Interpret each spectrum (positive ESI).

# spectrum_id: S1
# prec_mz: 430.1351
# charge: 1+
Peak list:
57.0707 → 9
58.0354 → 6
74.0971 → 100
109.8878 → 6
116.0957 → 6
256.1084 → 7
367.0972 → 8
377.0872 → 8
Ion formula probably C22H25ClN3O2S+. This scan alone may not settle the call. Confidence 0.75. RT = 111 s.
Peak formulas, by exact mass: 57.0707: C4H9+; 74.0971: C4H12N+; 256.1084: C14H14N3O2+ loss of C8H11ClS

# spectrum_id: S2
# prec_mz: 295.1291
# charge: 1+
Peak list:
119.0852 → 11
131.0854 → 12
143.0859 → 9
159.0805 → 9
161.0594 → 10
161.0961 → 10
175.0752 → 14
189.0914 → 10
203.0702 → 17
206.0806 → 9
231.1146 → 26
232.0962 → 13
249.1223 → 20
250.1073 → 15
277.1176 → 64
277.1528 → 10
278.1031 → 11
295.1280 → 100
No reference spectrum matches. No formula scored well. Neutral losses: NH3 to 278.1031, CH3NO to 250.1073, CH2O2 + H2O to 231.1146. By mass alone: 143.0859 C11H11+. RT = 110 s

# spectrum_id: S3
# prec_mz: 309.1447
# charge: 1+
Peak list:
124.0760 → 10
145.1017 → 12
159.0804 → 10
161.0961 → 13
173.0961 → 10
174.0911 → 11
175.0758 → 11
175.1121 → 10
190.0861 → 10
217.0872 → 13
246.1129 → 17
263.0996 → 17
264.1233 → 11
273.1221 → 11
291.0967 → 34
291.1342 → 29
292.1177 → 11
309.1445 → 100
Ion formula probably C15H21N2O5+. This scan alone may not settle the call. Confidence 0.86. RT = 111 s.
Peak formulas, by exact mass: 124.0760: C7H10NO+ loss of C8H11NO4; 145.1017: C11H13+ loss of C4H8N2O5; 159.0804: C11H11O+ loss of C4H10N2O4; 161.0961: C11H13O+ loss of C4H8N2O4; 173.0961: C12H13O+ loss of C3H8N2O4; 174.0911: C11H12NO+ loss of C4H9NO4; 175.0758: C11H11O2+ loss of C4H10N2O3; 175.1121: C12H15O+ loss of C3H6N2O4; 190.0861: C11H12NO2+ loss of C4H9NO3; 217.0872: C13H13O3+ loss of C2H8N2O2; 246.1129: C14H16NO3+ loss of CH5NO2; 264.1233: C14H18NO4+ loss of CH3NO; 291.1342: C15H19N2O4+ loss of H2O; 309.1445: C15H21N2O5+ precursor
Possible structures for C15H17NO5 [M+NH4]+ (probability): 0.12 CCC1C(=O)OCc2c1cc1n(c2=O)CCC12OCCO2; 0.88 not listed

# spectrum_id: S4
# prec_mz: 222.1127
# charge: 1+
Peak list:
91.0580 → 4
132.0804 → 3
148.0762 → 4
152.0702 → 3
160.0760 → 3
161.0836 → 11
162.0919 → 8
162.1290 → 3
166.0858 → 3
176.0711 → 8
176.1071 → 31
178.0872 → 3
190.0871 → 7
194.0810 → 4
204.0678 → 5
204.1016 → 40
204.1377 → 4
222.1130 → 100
Likely formula C12H15NO3 ([M+H]+, ion C12H16NO3+). Confidence 0.88. RT = 112 s.
Peak formulas, by exact mass: 132.0804: C9H10N+ loss of C3H6O3; 148.0762: C9H10NO+ loss of C3H6O2; 152.0702: C8H10NO2+ loss of C4H6O; 160.0760: C10H10NO+ loss of C2H6O2; 161.0836: C10H11NO+•; 162.0919: C10H12NO+ loss of C2H4O2; 176.0711: C10H10NO2+ loss of C2H6O; 176.1071: C11H14NO+ loss of CH2O2; 178.0872: C10H12NO2+ loss of C2H4O; 190.0871: C11H12NO2+ loss of CH4O; 194.0810: C10H12NO3+ loss of C2H4; 204.1016: C12H14NO2+ loss of H2O; 222.1130: C12H16NO3+ precursor

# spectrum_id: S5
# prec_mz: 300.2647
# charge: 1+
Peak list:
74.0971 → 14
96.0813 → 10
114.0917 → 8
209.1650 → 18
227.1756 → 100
Ion formula probably C16H34N3O2+. Confidence 0.67. RT = 114 s.
Peak formulas, by exact mass: 74.0971: C4H12N+; 96.0813: C6H10N+; 114.0917: C6H12NO+ loss of C10H22N2O; 227.1756: C12H23N2O2+ loss of C4H11N

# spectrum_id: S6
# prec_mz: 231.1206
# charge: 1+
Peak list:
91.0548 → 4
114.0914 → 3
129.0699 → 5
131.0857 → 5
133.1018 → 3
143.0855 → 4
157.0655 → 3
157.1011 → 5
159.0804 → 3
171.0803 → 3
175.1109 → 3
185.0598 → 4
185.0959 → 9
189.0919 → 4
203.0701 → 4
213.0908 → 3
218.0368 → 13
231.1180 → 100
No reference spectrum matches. No formula scored well. By mass alone: 133.1018 C10H13+, 131.0857 C10H11+, 129.0699 C10H9+, 114.0914 C6H12NO+, 91.0548 C7H7+. Often a marker: 91.0548 (benzyl or tropylium); isomers are possible. RT = 111 s

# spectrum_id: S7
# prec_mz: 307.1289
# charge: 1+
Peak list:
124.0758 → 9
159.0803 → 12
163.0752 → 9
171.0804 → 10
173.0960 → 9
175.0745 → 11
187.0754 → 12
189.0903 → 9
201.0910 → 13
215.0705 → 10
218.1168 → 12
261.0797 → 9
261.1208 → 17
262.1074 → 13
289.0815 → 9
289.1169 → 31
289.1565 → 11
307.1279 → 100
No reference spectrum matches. No formula scored well. Neutral losses: CH3NO to 262.1074. By mass alone: 124.0758 C7H10NO+. RT = 115 s

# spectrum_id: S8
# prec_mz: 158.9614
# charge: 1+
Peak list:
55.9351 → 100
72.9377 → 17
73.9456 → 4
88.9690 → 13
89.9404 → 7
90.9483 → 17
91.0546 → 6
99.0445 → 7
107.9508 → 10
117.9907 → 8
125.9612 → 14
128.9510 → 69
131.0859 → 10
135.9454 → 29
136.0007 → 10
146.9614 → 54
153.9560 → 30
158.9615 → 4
Likely inorganic or metal-containing ion. Confidence 0.80. RT = 116 s

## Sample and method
Source given for the study: environmental samples
MS platform: Q Exactive HF
Preparation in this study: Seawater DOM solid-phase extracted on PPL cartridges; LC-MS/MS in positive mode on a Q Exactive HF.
Material: seawater dissolved organic matter
Setting: incubation experiment E1
Extract: PPL solid-phase extraction
Method: LC-MS/MS positive mode, Q Exactive HF
Study: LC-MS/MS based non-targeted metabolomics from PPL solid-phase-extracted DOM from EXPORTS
